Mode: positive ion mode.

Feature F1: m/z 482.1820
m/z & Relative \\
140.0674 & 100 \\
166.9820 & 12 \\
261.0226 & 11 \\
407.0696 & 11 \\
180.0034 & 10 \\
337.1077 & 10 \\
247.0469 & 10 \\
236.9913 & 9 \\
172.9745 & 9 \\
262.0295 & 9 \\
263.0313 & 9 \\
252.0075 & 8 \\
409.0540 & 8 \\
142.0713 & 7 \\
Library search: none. Ranked ion formulas (unconfirmed): C21H33NNaO8S+, score 0.09. It comes off at 50 s.

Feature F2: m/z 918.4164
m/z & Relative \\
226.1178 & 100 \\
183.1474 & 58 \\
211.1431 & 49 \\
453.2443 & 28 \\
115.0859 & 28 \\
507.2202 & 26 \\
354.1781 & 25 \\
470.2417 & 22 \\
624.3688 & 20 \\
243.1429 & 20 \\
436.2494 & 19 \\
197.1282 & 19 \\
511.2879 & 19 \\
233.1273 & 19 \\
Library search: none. Formula: undetermined. Fragments with one fitting formula: 115.0859 C5H11N2O+. It comes off at 298 s.

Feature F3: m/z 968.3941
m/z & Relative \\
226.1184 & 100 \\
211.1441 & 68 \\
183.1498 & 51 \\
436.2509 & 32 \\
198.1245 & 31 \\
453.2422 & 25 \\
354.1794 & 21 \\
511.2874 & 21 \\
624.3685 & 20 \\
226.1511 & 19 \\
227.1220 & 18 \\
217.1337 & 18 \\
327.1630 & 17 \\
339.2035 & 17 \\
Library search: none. Formula: undetermined. It comes off at 301 s.

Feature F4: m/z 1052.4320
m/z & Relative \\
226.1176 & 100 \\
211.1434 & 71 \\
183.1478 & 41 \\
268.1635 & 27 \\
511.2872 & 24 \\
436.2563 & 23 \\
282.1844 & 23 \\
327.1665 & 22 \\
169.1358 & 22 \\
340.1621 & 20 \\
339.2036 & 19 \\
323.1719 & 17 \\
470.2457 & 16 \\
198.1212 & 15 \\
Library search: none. Formula: undetermined. It comes off at 304 s.

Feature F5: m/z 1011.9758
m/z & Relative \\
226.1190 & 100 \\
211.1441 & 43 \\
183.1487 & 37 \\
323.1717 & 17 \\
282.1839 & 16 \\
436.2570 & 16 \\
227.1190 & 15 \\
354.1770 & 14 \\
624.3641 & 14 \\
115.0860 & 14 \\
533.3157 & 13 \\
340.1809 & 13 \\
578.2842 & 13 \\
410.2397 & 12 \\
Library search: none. Formula: undetermined. Fragments with one fitting formula: 115.0860 C5H11N2O+. It comes off at 304 s.

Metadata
Species: Homo sapiens
Acquired on: maXis
Method: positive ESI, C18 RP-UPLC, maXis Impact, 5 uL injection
Extract: methanol-water (4:1)
Clinical group: healthy
Material: breast milk
